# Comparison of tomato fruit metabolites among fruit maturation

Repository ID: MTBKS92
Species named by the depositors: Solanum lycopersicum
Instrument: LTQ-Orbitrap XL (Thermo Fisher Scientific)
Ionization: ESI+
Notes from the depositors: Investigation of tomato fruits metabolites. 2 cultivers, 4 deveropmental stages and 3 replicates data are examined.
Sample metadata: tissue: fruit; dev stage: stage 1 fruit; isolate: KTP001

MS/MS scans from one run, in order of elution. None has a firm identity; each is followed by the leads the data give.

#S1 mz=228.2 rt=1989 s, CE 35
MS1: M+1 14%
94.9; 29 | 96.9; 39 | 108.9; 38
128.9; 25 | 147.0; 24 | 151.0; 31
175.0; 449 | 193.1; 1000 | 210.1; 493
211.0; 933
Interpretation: Best ion formula, uncertain: C13H26NO2+. The call may need more than this one scan.

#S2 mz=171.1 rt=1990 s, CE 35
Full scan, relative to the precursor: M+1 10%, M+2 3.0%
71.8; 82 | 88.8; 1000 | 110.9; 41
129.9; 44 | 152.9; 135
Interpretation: Best ion formula, uncertain: C9H19N2O+. The call may need more than this one scan.

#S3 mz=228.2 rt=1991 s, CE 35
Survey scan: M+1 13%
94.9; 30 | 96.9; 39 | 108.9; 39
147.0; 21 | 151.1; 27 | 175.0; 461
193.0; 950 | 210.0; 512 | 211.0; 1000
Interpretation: Best ion formula, uncertain: C13H26NO2+. The call may need more than this one scan.

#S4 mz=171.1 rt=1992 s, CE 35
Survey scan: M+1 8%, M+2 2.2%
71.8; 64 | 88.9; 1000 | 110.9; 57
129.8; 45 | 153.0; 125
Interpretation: Best ion formula, uncertain: C9H19N2O+. The call may need more than this one scan.

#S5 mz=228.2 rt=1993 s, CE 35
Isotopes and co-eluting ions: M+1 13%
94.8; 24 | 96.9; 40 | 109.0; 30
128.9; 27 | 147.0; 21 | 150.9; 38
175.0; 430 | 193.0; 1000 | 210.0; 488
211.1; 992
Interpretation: Best ion formula, uncertain: C13H26NO2+. The call may need more than this one scan.

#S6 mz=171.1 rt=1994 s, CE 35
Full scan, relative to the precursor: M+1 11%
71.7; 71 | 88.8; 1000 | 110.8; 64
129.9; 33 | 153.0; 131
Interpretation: Best ion formula, uncertain: C9H19N2O+. The call may need more than this one scan.

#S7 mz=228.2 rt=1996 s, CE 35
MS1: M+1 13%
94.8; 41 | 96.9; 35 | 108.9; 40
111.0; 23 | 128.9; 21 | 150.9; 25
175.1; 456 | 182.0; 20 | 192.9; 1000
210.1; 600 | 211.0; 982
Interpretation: Best ion formula, uncertain: C13H26NO2+. The call may need more than this one scan.

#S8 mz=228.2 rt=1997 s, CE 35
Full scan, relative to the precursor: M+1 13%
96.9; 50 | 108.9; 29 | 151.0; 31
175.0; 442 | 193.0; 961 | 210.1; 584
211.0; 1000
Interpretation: Best ion formula, uncertain: C13H26NO2+. The call may need more than this one scan.

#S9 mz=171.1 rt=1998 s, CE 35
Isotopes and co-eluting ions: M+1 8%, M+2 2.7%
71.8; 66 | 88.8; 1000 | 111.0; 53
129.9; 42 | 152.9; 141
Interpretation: Best ion formula, uncertain: C9H19N2O+. The call may need more than this one scan.

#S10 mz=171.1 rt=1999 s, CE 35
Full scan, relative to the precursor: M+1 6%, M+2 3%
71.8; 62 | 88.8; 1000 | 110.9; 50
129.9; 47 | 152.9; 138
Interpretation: Best ion formula, uncertain: C9H19N2O+. The call may need more than this one scan.

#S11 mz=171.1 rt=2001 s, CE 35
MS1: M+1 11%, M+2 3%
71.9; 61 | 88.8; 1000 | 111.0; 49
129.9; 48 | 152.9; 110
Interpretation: Best ion formula, uncertain: C9H19N2O+. The call may need more than this one scan.

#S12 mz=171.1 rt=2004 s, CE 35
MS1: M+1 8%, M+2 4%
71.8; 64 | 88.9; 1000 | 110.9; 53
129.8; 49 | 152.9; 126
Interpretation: Best ion formula, uncertain: C9H19N2O+. The call may need more than this one scan.

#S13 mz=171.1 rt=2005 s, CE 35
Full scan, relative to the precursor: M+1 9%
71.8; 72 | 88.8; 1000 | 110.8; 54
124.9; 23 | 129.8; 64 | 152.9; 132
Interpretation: Best ion formula, uncertain: C9H19N2O+. The call may need more than this one scan.

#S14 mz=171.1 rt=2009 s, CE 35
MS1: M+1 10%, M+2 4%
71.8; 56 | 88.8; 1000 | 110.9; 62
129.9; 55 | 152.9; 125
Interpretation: Best ion formula, uncertain: C9H19N2O+. The call may need more than this one scan.

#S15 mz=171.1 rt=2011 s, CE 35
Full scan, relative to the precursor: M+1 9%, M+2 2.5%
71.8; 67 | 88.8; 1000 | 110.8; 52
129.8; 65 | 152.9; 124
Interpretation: Best ion formula, uncertain: C9H19N2O+. The call may need more than this one scan.

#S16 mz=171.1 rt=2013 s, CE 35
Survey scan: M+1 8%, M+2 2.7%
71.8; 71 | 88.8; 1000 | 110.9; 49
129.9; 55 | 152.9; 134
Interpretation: Best ion formula, uncertain: C9H19N2O+. The call may need more than this one scan.

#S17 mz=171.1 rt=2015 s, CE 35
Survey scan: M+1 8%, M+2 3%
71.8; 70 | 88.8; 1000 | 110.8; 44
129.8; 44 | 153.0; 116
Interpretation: Best ion formula, uncertain: C9H19N2O+. The call may need more than this one scan.

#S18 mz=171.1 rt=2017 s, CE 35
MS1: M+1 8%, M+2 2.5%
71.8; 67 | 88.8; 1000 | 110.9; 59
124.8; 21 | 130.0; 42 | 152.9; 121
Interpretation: Best ion formula, uncertain: C9H19N2O+. The call may need more than this one scan.

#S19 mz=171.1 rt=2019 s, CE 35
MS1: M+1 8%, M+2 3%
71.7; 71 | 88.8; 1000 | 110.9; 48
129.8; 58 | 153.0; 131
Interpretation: Best ion formula, uncertain: C9H19N2O+. The call may need more than this one scan.

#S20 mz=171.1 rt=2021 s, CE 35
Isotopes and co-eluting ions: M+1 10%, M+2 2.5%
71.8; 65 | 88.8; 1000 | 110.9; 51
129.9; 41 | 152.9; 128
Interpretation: Best ion formula, uncertain: C9H19N2O+. The call may need more than this one scan.

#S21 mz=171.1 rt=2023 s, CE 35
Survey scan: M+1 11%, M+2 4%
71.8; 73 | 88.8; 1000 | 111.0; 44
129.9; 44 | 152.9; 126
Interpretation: Best ion formula, uncertain: C9H19N2O+. The call may need more than this one scan.

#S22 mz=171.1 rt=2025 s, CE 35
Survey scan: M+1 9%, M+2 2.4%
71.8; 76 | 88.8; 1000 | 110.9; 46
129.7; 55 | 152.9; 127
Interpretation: Best ion formula, uncertain: C9H19N2O+. The call may need more than this one scan.

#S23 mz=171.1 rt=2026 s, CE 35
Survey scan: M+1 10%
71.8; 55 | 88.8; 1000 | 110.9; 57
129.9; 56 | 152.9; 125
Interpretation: Best ion formula, uncertain: C9H19N2O+. The call may need more than this one scan.

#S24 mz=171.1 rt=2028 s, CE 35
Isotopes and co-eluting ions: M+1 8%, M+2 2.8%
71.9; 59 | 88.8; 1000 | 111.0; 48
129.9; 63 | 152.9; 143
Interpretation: Best ion formula, uncertain: C9H19N2O+. The call may need more than this one scan.

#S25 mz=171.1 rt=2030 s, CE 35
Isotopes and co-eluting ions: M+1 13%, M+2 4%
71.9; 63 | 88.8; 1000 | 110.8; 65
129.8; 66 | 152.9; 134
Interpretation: Best ion formula, uncertain: C9H19N2O+. The call may need more than this one scan.

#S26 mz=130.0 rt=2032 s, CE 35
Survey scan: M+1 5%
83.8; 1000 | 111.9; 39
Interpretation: Best ion formula, uncertain: C5H8NO3+. The call may need more than this one scan.

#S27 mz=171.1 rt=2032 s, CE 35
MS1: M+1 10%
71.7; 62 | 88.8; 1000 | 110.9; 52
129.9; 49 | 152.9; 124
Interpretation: Best ion formula, uncertain: C9H19N2O+. The call may need more than this one scan.

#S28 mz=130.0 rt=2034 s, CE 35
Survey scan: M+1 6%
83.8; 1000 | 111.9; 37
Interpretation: Best ion formula, uncertain: C5H8NO3+. The call may need more than this one scan.

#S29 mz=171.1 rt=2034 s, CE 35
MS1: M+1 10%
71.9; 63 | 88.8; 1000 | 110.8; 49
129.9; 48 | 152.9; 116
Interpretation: Best ion formula, uncertain: C9H19N2O+. The call may need more than this one scan.
